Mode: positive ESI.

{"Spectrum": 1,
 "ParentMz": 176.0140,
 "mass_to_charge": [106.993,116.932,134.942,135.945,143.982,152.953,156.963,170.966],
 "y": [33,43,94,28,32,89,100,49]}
Likely inorganic or metal-containing ion. It comes off at 1.7 min.

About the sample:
Sample origin: Mus musculus
Instrument: impact
Preparation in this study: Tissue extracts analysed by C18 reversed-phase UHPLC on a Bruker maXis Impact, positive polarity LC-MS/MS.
Method: C18 RP-UHPLC positive maXis Impact
Material: uterus
Treatment: GBS colonization
